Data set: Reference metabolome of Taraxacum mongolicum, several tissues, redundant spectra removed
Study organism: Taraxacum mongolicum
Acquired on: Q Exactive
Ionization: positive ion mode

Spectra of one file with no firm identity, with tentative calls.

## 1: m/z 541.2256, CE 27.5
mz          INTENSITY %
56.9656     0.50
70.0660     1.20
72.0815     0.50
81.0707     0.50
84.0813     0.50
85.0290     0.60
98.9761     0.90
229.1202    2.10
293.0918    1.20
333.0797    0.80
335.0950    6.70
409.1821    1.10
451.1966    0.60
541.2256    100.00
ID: Small ions: 85.0290 C4H5O2+, 84.0813 C5H10N+. No confident formula. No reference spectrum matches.

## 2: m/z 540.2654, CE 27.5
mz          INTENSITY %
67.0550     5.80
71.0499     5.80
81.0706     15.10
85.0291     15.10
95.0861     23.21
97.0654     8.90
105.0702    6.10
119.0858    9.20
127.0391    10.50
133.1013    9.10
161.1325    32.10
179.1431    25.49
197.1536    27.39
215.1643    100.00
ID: Best ion formula, uncertain: C23H42NO13+. Confidence 0.53.
Annotated peaks: 67.0550 C5H7+ | 71.0499 C4H7O+ | 81.0706 C6H9+ | 85.0291 C4H5O2+ | 95.0861 C7H11+ | 97.0654 C6H9O+ | 105.0702 C8H9+ | 119.0858 C9H11+ | 127.0391 C6H7O3+ | 133.1013 C10H13+ | 161.1325 C12H17+ | 179.1431 C12H19O+ | 197.1536 C12H21O2+ | 215.1643 C12H23O3+

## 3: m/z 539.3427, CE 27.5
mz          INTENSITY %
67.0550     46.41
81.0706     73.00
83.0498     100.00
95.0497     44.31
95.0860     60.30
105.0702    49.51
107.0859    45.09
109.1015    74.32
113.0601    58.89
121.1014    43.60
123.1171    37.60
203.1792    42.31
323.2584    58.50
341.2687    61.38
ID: Small ions: 123.1171 C9H15+, 121.1014 C9H13+, 113.0601 C6H9O2+, 109.1015 C8H13+, 107.0859 C8H11+, 105.0702 C8H9+, 95.0860 C7H11+, 95.0497 C6H7O+, 83.0498 C5H7O+. No confident formula. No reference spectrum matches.

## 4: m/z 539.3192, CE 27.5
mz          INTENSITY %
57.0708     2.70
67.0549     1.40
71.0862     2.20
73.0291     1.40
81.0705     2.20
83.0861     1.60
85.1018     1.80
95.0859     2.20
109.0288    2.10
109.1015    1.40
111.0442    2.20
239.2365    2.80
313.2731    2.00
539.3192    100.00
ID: Small ions: 111.0442 C6H7O2+, 109.1015 C8H13+, 109.0288 C6H5O2+, 95.0859 C7H11+, 85.1018 C6H13+, 83.0861 C6H11+, 81.0705 C6H9+. No confident formula. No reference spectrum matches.

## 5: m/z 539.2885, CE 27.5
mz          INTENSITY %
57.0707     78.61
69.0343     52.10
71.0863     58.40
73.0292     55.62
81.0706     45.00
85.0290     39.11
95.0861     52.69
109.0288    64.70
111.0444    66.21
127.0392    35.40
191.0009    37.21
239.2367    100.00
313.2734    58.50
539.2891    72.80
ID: Small ions: 127.0392 C6H7O3+, 111.0444 C6H7O2+, 109.0288 C6H5O2+, 95.0861 C7H11+, 85.0290 C4H5O2+. No confident formula. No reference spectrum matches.

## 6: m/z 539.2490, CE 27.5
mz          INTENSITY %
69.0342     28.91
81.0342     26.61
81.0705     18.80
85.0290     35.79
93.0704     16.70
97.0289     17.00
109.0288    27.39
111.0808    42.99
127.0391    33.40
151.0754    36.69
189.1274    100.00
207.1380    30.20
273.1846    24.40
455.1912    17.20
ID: Formula candidates: C27H39O11+, score 0.83. The first would be C27H38O11 as [M+H]+. Under C27H39O11+: main product ions: 455.1912 C22H31O10+, 273.1846 C18H25O2+, 207.1380 C13H19O2+, 189.1274 C13H17O+, 151.0754 C9H11O2+, 127.0391 C6H7O3+, 111.0808 C7H11O+, 109.0288 C6H5O2+, 97.0289 C5H5O2+, 93.0704 C7H9+, 85.0290 C4H5O2+, 81.0705 C6H9+, 81.0342 C5H5O+, 69.0342 C4H5O+. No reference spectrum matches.

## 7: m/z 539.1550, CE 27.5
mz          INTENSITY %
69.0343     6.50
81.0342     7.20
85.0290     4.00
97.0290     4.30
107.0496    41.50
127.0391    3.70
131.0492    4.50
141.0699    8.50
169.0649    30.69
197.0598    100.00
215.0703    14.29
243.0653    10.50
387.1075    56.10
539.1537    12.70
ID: Best ion formula, uncertain: C28H27O11+. Confidence 0.70.
Annotated peaks: 69.0343 C4H5O+ | 81.0342 C5H5O+ | 85.0290 C4H5O2+ | 97.0290 C5H5O2+ | 107.0496 C7H7O+ | 131.0492 C9H7O+ | 141.0699 C11H9+ | 169.0649 C12H9O+ | 197.0598 C13H9O2+ | 215.0703 C13H11O3+ | 243.0653 C14H11O4+ | 387.1075 C20H19O8+ | 539.1537 C28H27O11+ (precursor)

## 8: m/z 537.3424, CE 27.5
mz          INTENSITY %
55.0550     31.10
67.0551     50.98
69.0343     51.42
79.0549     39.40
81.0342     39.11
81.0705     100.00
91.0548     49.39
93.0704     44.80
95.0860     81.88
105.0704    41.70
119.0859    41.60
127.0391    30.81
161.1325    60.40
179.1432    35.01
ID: Best ion formula, uncertain: C30H49O8+. Confidence 0.89.
Annotated peaks: 55.0550 C4H7+ | 67.0551 C5H7+ | 69.0343 C4H5O+ | 79.0549 C6H7+ | 81.0342 C5H5O+ | 81.0705 C6H9+ | 91.0548 C7H7+ | 93.0704 C7H9+ | 95.0860 C7H11+ | 105.0704 C8H9+ | 119.0859 C9H11+ | 127.0391 C6H7O3+ | 161.1325 C12H17+ | 179.1432 C12H19O+

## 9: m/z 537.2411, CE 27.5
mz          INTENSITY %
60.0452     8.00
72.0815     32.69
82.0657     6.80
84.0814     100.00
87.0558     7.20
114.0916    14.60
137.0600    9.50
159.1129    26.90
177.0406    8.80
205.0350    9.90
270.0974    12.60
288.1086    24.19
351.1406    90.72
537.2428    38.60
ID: Small ions: 159.1129 C7H15N2O2+, 137.0600 C8H9O2+, 114.0916 C6H12NO+, 87.0558 C3H7N2O+, 84.0814 C5H10N+, 82.0657 C5H8N+. No confident formula. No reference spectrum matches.

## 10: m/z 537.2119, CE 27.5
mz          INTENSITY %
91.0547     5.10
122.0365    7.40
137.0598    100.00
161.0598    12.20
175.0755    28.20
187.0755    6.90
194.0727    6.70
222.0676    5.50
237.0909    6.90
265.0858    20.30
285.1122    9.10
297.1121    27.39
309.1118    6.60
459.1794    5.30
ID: C30H33O9+; most likely C30H32O9 as [M+H]+. No structure assigned. Confidence 0.73.
Candidates, with the chance of each: COc1cc(C2Oc3c(OC)cc(C4Oc5c(OC)cc(C=CCO)cc5C4CO)cc3C2CO)ccc1O as [M+H]+: 0.14 | COc1cc(C(O)C(CO)Oc2ccc(C3Oc4c(OC)cc(C=CCO)cc4C3CO)cc2OC)ccc1O as [M+H-H2O]+: 0.08 | none of these: 0.78
Annotated peaks: 91.0547 C7H7+ | 137.0598 C8H9O2+ | 161.0598 C10H9O2+ | 175.0755 C11H11O2+ | 187.0755 C12H11O2+ | 237.0909 C16H13O2+ | 265.0858 C17H13O3+ | 285.1122 C17H17O4+ | 297.1121 C18H17O4+

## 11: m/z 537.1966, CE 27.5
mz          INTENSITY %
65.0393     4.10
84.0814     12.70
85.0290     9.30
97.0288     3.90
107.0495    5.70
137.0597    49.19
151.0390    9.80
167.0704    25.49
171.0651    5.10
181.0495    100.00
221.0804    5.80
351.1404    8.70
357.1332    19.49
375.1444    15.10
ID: Losses from the precursor: C6H10O5 to 375.1444, C6H12O6 to 357.1332. Small ions: 151.0390 C8H7O3+, 107.0495 C7H7O+, 85.0290 C4H5O2+, 84.0814 C5H10N+. No confident formula. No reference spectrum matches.

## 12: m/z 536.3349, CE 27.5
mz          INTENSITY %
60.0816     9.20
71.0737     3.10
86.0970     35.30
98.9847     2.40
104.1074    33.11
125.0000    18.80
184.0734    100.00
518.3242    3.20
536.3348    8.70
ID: Tentatively the lipid LPC 18:2;O (C26H50NO8P, [M+H]+). Confidence 0.95.
Annotated peaks: 60.0816 C3H10N+ | 86.0970 C5H12N+ | 104.1074 C5H14NO+ | 125.0000 C2H6O4P+ | 184.0734 C5H15NO4P+ | 536.3348 C26H51NO8P+ (precursor)

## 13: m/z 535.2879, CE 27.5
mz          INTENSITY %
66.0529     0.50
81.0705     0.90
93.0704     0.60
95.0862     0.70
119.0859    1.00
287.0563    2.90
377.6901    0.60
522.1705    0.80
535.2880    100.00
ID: Small ions: 119.0859 C9H11+, 95.0862 C7H11+, 93.0704 C7H9+, 81.0705 C6H9+. Formula candidates: C27H44NaO9+, score 0.49. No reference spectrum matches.

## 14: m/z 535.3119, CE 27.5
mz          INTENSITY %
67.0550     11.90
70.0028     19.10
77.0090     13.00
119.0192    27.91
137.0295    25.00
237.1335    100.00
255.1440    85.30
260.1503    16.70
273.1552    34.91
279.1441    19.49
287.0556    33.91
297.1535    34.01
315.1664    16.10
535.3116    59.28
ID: No confident formula. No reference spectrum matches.

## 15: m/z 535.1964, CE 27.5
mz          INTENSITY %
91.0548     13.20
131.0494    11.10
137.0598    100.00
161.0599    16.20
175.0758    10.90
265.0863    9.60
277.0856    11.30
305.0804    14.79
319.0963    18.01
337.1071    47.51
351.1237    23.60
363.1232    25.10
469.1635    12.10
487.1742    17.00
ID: [M+H]+ of C30H30O9; a weak lead is COc1cc(C2Oc3c(OC)cc(C4Oc5c(OC)cc(C=CC=O)cc5C4CO)cc3C2CO)ccc1O or something close to it. Confidence 0.51.
Candidates for C30H30O9 [M+H]+, with the chance of each: COc1cc(C2Oc3c(OC)cc(C4Oc5c(OC)cc(C=CC=O)cc5C4CO)cc3C2CO)ccc1O: 0.37 | none of these: 0.63
Annotated peaks: 91.0548 C7H7+ | 131.0494 C9H7O+ | 137.0598 C8H9O2+ | 161.0599 C10H9O2+ | 175.0758 C11H11O2+ | 265.0863 C17H13O3+ | 277.0856 C18H13O3+ | 319.0963 C20H15O4+ | 337.1071 C20H17O5+ | 351.1237 C21H19O5+ | 363.1232 C22H19O5+

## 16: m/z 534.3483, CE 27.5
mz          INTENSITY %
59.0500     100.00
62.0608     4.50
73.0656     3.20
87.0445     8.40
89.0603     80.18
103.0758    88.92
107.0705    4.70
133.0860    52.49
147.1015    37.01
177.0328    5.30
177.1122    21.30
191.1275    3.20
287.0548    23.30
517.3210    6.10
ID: [M+NH4]+ of C23H48O12, probably COCCOCCOCCOCCOCCOCCOCCOCCOCCOCCOCCO. Class: Organooxygen compounds. Confidence 0.71.
Candidates for C23H48O12 [M+NH4]+, with the chance of each: COCCOCCOCCOCCOCCOCCOCCOCCOCCOCCOCCO: 0.71 | none of these: 0.29
Annotated peaks: 59.0500 C3H7O+ | 87.0445 C4H7O2+ | 89.0603 C4H9O2+ | 103.0758 C5H11O2+ (*CCOCCOC) | 107.0705 C4H11O3+ (*OCCOCCO) | 133.0860 C6H13O3+ | 147.1015 C7H15O3+ (*CCOCCOCCOC) | 177.1122 C8H17O4+

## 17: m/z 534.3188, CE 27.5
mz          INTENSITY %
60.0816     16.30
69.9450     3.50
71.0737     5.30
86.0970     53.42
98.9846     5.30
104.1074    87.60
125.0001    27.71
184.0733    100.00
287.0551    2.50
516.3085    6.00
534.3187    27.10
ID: Probably PC 18:2, C26H48NO8P, as [M+H]+. Confidence 0.71.
Annotated peaks: 60.0816 C3H10N+ | 86.0970 C5H12N+ | 98.9846 H4O4P+ | 104.1074 C5H14NO+ | 125.0001 C2H6O4P+ | 184.0733 C5H15NO4P+ | 516.3085 C26H47NO7P+ (loss of H2O) | 534.3187 C26H49NO8P+ (precursor)

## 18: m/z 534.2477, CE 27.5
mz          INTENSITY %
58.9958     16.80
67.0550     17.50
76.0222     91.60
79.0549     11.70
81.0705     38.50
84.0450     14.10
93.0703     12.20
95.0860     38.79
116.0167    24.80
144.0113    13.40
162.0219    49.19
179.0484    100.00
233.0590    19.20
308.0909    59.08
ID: C23H40N3O9S+; most likely C23H39N3O9S as [M+H]+. No structure assigned. Class: Carboxylic acids and derivatives. Confidence 0.89.
Annotated peaks: 58.9958 C2H3S+ | 67.0550 C5H7+ | 76.0222 C2H6NS+ | 79.0549 C6H7+ | 81.0705 C6H9+ | 84.0450 C4H6NO+ | 93.0703 C7H9+ | 95.0860 C7H11+ | 116.0167 C4H6NOS+ | 144.0113 C5H6NO2S+ | 162.0219 C5H8NO3S+ | 179.0484 C5H11N2O3S+ | 233.0590 C8H13N2O4S+ | 308.0909 C10H18N3O6S+

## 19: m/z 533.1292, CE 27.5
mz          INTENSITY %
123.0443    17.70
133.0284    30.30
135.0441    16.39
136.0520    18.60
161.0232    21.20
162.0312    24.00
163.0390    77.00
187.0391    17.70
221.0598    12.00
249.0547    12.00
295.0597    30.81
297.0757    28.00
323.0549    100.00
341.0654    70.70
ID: C25H25O13+; most likely C25H24O13 as [M+H]+. No structure assigned. Confidence 0.88.
Candidates for C25H24O13 [M+H]+, with the chance of each: O=C(C=Cc1ccc2c(c1)OC(C(=O)O)C(c1ccc(O)c(O)c1)O2)OC1CC(O)(C(=O)O)CC(O)C1O (in silico): 0.19 | O=C(O)CC1OCC(O)C(O)C1OC(=O)C1=Cc2cc(O)c(O)cc2C(c2ccc(O)c(O)c2)C1C(=O)O: 0.03 | none of these: 0.78
Annotated peaks: 123.0443 C7H7O2+ | 133.0284 C8H5O2+ | 135.0441 C8H7O2+ | 136.0520 C8H8O2+• | 161.0232 C9H5O3+ | 162.0312 C9H6O3+• | 163.0390 C9H7O3+ | 187.0391 C11H7O3+ | 221.0598 C15H9O2+ | 249.0547 C16H9O3+ | 297.0757 C17H13O5+ | 323.0549 C18H11O6+ | 341.0654 C18H13O7+

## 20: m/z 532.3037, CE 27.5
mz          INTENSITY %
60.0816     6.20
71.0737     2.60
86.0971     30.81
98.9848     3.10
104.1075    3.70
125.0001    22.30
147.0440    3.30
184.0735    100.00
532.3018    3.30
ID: Tentatively the lipid PC 18:3 (C26H46NO8P, [M+H]+). Confidence 0.51.
Annotated peaks: 60.0816 C3H10N+ | 86.0971 C5H12N+ | 125.0001 C2H6O4P+ | 184.0735 C5H15NO4P+ | 532.3018 C26H47NO8P+ (precursor)

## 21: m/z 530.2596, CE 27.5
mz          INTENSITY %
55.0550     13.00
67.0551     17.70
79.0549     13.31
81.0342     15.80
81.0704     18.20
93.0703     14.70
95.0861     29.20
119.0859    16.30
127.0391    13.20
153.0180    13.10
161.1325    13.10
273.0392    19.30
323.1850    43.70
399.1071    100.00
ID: Small ions: 161.1325 C12H17+, 127.0391 C6H7O3+, 119.0859 C9H11+, 95.0861 C7H11+, 93.0703 C7H9+, 81.0704 C6H9+, 79.0549 C6H7+. No confident formula. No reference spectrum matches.

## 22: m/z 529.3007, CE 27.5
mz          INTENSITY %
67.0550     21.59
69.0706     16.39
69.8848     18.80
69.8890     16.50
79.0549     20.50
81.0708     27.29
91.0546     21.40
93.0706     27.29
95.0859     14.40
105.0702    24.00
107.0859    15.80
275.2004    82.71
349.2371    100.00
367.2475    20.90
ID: The ion is C27H45O10+. Confidence 0.95.
Candidates for C27H44O10 [M+H]+, with the chance of each: CCC=CCC1C(=O)C=CC1CCCCCCCC(=O)OCC(O)COC1OC(CO)C(O)C(O)C1O: 0.11 | none of these: 0.89
Annotated peaks: 67.0550 C5H7+ | 69.0706 C5H9+ | 79.0549 C6H7+ | 81.0708 C6H9+ | 91.0546 C7H7+ | 93.0706 C7H9+ | 95.0859 C7H11+ | 105.0702 C8H9+ | 107.0859 C8H11+ | 275.2004 C18H27O2+

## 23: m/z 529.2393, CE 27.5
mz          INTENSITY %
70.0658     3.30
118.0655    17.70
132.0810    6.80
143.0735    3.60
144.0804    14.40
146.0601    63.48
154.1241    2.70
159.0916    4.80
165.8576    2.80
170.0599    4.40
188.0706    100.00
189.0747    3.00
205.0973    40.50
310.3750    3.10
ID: Small ions: 132.0810 C9H10N+, 118.0655 C8H8N+. Formula candidates: C24H37N2O11+, score 0.47. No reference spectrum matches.

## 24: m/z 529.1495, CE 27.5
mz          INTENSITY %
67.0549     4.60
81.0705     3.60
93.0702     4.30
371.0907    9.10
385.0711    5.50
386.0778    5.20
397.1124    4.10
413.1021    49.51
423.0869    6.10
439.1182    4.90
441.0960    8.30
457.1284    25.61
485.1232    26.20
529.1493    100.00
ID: Small ions: 93.0702 C7H9+, 81.0705 C6H9+. No confident formula. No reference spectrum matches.

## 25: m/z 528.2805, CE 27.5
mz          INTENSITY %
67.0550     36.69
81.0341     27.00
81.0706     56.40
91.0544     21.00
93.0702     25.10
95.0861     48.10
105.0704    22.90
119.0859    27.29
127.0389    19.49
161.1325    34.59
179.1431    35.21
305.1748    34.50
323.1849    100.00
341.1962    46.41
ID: Best ion formula, uncertain: C26H42NO10+. Confidence 0.80.
Annotated peaks: 67.0550 C5H7+ | 81.0341 C5H5O+ | 81.0706 C6H9+ | 91.0544 C7H7+ | 93.0702 C7H9+ | 95.0861 C7H11+ | 105.0704 C8H9+ | 119.0859 C9H11+ | 127.0389 C6H7O3+ | 161.1325 C12H17+ | 179.1431 C12H19O+ | 305.1748 C18H25O4+ | 341.1962 C18H29O6+

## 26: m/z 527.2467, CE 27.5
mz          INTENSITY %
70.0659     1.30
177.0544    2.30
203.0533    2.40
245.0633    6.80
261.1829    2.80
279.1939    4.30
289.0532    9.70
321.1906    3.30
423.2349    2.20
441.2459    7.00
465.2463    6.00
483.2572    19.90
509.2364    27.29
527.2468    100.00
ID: C24H40NaO11+; most likely C24H40O11 as [M+Na]+. No structure assigned. Confidence 0.71.
Annotated peaks: 177.0544 C10H9O3+ | 203.0533 C6H12NaO6+ | 245.0633 C8H14NaO7+ | 261.1829 C15H26NaO2+ | 279.1939 C15H28NaO3+ | 289.0532 C9H14NaO9+ | 321.1906 C15H29O7+ | 441.2459 C21H38NaO8+ (loss of C3H2O3) | 465.2463 C23H38NaO8+ (loss of CH2O3) | 483.2572 C23H40NaO9+ (loss of CO2) | 509.2364 C24H38NaO10+ (loss of H2O) | 527.2468 C24H40NaO11+ (precursor)

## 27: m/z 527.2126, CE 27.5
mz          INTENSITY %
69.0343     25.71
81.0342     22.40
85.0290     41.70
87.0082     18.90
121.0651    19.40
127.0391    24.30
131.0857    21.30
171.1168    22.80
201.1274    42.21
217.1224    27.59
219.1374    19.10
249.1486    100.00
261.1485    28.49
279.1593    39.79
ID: Best ion formula, uncertain: C25H35O12+. Confidence 0.80.
Annotated peaks: 69.0343 C4H5O+ | 81.0342 C5H5O+ | 85.0290 C4H5O2+ | 87.0082 C3H3O3+ | 121.0651 C8H9O+ | 127.0391 C6H7O3+ | 131.0857 C10H11+ | 171.1168 C13H15+ | 201.1274 C14H17O+ | 217.1224 C14H17O2+ | 249.1486 C15H21O3+ | 261.1485 C16H21O3+ | 279.1593 C16H23O4+

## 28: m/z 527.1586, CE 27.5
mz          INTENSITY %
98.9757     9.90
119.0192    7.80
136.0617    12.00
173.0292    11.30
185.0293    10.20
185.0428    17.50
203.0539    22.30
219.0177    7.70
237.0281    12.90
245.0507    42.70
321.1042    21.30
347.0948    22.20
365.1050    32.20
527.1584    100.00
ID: C18H32NaO16+; most likely C18H32O16 as [M+Na]+. No structure assigned. Class: Organooxygen compounds. Confidence 0.79.
Annotated peaks: 173.0292 C3H9O8+ | 185.0293 C4H9O8+ | 185.0428 C6H10NaO5+ | 203.0539 C6H12NaO6+ | 245.0507 C6H13O10+ | 321.1042 C9H21O12+ | 347.0948 C12H20NaO10+ | 527.1584 C18H32NaO16+ (precursor)

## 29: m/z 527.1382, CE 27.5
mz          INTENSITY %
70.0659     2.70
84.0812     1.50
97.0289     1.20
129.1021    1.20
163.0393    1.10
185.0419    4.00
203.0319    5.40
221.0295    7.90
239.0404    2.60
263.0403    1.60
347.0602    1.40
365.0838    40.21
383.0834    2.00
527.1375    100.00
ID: The ion is C21H28NaO14+.
